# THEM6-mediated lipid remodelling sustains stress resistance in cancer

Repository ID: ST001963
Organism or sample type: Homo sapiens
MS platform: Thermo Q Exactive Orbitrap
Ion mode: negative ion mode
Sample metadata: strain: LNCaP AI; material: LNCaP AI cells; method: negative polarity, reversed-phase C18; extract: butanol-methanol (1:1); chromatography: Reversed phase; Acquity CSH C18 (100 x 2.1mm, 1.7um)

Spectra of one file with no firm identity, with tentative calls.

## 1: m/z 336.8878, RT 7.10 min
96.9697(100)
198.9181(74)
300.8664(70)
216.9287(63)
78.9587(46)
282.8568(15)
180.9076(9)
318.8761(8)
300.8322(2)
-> Likely inorganic or metal-containing ion.

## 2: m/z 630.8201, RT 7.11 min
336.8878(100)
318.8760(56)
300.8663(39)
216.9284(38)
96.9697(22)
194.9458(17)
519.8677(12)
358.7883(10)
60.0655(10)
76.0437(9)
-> Likely inorganic or metal-containing ion.

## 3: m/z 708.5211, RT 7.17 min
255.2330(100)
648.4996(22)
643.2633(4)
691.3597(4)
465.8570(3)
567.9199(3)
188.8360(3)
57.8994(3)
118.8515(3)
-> A weak lead: PE O-31:0, C36H74NO7P, [M+HCOO]-.
Annotated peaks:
  648.4996: C35H71NO7P- loss of C2H4O2
  255.2330: C16H31O2-

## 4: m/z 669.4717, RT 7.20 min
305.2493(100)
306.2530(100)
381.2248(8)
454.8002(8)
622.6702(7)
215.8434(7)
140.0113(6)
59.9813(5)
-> Probably PE O-32:4, C37H68NO7P, as [M-H]-. What was isolated is the M+1 isotope of that ion.

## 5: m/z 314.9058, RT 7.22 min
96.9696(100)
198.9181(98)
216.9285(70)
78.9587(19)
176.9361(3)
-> Likely inorganic or metal-containing ion.

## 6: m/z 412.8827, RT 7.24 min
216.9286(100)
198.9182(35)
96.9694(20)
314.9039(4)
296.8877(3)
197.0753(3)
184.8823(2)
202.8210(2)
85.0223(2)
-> Likely inorganic or metal-containing ion.

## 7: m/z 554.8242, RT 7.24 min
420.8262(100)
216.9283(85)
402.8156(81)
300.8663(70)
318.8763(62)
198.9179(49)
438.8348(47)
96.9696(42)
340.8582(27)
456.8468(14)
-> Likely inorganic or metal-containing ion.

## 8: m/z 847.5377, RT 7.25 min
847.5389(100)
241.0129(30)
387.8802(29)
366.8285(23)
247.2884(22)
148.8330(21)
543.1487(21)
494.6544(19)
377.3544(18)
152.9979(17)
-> Likely formula C44H81O13P ([M-H]-, ion C44H80O13P-). Some main peaks are unassigned, so the spectrum may be mixed.

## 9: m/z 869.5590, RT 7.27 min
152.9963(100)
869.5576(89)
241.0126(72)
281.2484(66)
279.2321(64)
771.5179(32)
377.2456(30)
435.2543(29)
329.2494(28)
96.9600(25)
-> Ion formula probably C47H82O12P-.
Annotated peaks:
  869.5576: C47H82O12P- precursor
  771.5179: C42H76O10P- loss of C5H6O2
  435.2543: C28H35O4-
  377.2456: C19H38O5P-
  329.2494: C22H33O2-
  281.2484: C18H33O2-
  279.2321: C18H31O2-
  241.0126: C6H10O8P-
  152.9963: C3H6O5P-

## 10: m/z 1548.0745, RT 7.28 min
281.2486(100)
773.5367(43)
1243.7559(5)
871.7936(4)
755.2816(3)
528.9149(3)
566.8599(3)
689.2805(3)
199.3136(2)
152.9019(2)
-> Ion formula probably C84H157O20P2-.
Annotated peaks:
  281.2486: C18H33O2-

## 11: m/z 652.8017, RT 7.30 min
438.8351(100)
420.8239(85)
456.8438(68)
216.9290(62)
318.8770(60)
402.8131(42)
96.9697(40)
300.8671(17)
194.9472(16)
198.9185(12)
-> Likely inorganic or metal-containing ion.

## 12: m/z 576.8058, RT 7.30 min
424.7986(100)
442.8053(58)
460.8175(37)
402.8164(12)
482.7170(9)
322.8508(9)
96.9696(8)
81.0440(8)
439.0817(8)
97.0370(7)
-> Likely inorganic or metal-containing ion.

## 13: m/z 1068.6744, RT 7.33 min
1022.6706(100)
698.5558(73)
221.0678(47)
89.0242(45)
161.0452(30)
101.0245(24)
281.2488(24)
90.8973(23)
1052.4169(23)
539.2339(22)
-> Ion formula probably C53H98NO20-.
Annotated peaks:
  698.5558: C40H76NO8-
  281.2488: C18H33O2-
  221.0678: C8H13O7-
  161.0452: C6H9O5-
  101.0245: C4H5O3-
  89.0242: C3H5O3-

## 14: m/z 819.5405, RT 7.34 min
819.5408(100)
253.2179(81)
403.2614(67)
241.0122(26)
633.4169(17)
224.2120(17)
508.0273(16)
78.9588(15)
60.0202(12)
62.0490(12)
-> Likely formula C43H81O12P ([M-H]-, ion C43H80O12P-).
Annotated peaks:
  819.5408: C43H80O12P- precursor
  633.4169: C33H62O9P-
  403.2614: C21H40O5P-
  253.2179: C16H29O2-
  241.0122: C6H10O8P-
  78.9588: O3P-

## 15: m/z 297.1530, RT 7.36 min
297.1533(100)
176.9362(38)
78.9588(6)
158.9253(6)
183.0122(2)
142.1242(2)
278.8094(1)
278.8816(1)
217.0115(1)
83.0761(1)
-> Likely inorganic or metal-containing ion.

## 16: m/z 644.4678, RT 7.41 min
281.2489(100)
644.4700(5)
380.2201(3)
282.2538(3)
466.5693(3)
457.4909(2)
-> A weak lead: PE O-30:2, C35H68NO7P, [M-H]-.
Annotated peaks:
  644.4700: C35H67NO7P- precursor
  281.2489: C18H33O2-

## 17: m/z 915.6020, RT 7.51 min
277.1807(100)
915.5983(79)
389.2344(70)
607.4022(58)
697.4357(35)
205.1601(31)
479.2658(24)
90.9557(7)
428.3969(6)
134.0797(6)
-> Tentatively CC(C)(C)c1cc(CCC(=O)OCC(CO)(COC(=O)CCc2cc(C(C)(C)C)c(O)c(C(C)(C)C)c2)COC(=O)CCc2cc(C(C)(C)C)c(O)c(C(C)(C)C)c2)cc(C(C)(C)C)c1O (C56H84O10, [M-H]-).
Annotated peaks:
  915.5983: C56H83O10- precursor
  697.4357: C41H61O9-
  607.4022: C38H55O6-
  479.2658: C26H39O8-
  389.2344: C23H33O5-
  277.1807: C17H25O3-
  205.1601: C14H21O-
Chance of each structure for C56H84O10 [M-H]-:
  CC(C)(C)c1cc(CCC(=O)OCC(CO)(COC(=O)CCc2cc(C(C)(C)C)c(O)c(C(C)(C)C)c2)COC(=O)CCc2cc(C(C)(C)C)c(O)c(C(C)(C)C)c2)cc(C(C)(C)C)c1O (61%)
  something else (39%)

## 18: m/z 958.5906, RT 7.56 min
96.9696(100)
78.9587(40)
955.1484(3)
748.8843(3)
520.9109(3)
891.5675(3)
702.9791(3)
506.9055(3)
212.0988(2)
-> Ion formula probably C46H89NO17P-.
Annotated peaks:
  96.9696: H2O4P-
  78.9587: O3P-
Chance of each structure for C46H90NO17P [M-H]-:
  MIPC t18:0/16:0, CCCCCCCCCCCCCCCC(=O)NC(COP(=O)(O)OC1C(O)C(O)C(O)C(O)C1OC1OC(CO)C(O)C(O)C1O)C(O)C(O)CCCCCCCCCCCCCC (16%)
  MIPC t20:0/14:0, CCCCCCCCCCCCCCCCC(O)C(O)C(COP(=O)(O)OC1C(O)C(O)C(O)C(O)C1OC1OC(CO)C(O)C(O)C1O)NC(=O)CCCCCCCCCCCCC (4%)
  MIPC d18:0/16:0, CCCCCCCCCCCCCCCC(O)C(COP(=O)(O)OC1C(O)C(O)C(O)C(O)C1OC1OC(CO)C(O)C(O)C1O)NC(=O)C(O)CCCCCCCCCCCCCC (4%)
  something else (76%)

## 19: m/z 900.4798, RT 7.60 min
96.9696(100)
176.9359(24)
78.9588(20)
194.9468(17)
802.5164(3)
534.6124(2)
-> Reads as salt cluster ion (CH6O10Cl11P2Na12-).

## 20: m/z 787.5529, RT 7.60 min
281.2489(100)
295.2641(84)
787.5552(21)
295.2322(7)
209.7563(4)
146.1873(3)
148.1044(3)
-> Ion formula probably C43H80O10P-.
Annotated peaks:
  787.5552: C43H80O10P- precursor
  295.2641: C19H35O2-
  281.2489: C18H33O2-

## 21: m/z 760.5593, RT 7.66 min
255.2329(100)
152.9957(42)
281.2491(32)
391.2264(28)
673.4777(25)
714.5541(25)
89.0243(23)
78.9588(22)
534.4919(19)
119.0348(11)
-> No annotation.

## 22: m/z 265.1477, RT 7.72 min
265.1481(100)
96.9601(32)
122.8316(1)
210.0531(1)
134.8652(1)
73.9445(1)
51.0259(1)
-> Formula candidates: C12H25O4S- (55% of fragment height).

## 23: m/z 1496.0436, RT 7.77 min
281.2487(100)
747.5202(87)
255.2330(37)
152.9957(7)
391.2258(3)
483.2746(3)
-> Ion formula probably C80H153O20P2-.
Annotated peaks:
  281.2487: C18H33O2-
  255.2330: C16H31O2-
  152.9957: C3H6O5P-

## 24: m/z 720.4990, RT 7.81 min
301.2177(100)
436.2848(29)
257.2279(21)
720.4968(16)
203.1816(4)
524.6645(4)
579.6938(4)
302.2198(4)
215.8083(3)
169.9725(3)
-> A weak lead: PE O-36:6, C41H72NO7P, [M-H]-.
Annotated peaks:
  720.4968: C41H71NO7P- precursor
  436.2848: C21H43NO6P-
  301.2177: C20H29O2-
  257.2279: C19H29-
  203.1816: C15H23-

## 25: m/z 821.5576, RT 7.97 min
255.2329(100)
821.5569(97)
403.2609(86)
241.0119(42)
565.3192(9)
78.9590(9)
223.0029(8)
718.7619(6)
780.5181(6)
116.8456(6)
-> Probably PI O-34:1, C43H83O12P, as [M-H]-.
Annotated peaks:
  821.5569: C43H82O12P- precursor
  403.2609: C21H40O5P-
  255.2329: C16H31O2-
  241.0119: C6H10O8P-
  78.9590: O3P-

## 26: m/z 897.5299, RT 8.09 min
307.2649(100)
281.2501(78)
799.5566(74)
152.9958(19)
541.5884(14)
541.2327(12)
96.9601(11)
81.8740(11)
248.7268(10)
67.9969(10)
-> The ion is C45H83ClO13P-. This ion alone may not settle the call.

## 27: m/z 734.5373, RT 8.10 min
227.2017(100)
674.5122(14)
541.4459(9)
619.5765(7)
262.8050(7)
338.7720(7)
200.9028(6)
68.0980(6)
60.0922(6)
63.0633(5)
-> A weak lead: PC O-30:1, C38H76NO7P, [M+HCOO]-.
Annotated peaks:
  674.5122: C37H73NO7P- loss of C2H4O2
  541.4459: C32H61O6-
  227.2017: C14H27O2-

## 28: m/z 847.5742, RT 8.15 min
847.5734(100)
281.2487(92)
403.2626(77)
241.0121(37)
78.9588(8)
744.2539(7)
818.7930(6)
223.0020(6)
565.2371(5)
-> A weak lead: PI O-36:2, C45H85O12P, [M-H]-.
Annotated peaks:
  847.5734: C45H84O12P- precursor
  403.2626: C21H40O5P-
  281.2487: C18H33O2-
  241.0121: C6H10O8P-
  223.0020: C6H8O7P-
  78.9588: O3P-

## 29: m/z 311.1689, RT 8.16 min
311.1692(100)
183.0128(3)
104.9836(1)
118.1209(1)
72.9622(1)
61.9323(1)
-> Formula candidates: C17H27O3S- (37% of fragment height).

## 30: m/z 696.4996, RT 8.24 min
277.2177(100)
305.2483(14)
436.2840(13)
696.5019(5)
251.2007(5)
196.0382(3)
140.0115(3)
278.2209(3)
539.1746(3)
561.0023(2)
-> Likely formula C39H72NO7P ([M-H]-, ion C39H71NO7P-).
Annotated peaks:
  696.5019: C39H71NO7P- precursor
  436.2840: C21H43NO6P-
  305.2483: C20H33O2-
  277.2177: C18H29O2-

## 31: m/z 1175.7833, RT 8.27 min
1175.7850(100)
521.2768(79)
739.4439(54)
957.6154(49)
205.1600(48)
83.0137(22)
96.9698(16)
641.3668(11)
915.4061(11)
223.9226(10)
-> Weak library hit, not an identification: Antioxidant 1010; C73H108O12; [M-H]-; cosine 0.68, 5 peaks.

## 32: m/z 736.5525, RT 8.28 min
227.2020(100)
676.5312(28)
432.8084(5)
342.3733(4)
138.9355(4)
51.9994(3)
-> A weak lead: PE O-32:0, C37H76NO7P, [M+CH3COO]-.
Annotated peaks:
  676.5312: C37H75NO7P- loss of C2H4O2
  342.3733: C22H48NO-
  227.2020: C14H27O2-

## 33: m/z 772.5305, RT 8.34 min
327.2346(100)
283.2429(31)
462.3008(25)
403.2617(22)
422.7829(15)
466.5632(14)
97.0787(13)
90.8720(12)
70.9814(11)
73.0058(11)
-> A weak lead: PE O-40:8, C45H76NO7P, [M-H]-.
Annotated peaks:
  403.2617: C21H40O5P-
  327.2346: C22H31O2-
  283.2429: C21H31-

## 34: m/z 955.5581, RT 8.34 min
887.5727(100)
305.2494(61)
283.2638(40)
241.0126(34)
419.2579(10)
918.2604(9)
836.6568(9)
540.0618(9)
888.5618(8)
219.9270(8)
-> The ion is C48H85NaO15P-. Class: Glycerophospholipids. This ion alone may not settle the call.
Annotated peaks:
  305.2494: C20H33O2-
  283.2638: C18H35O2-
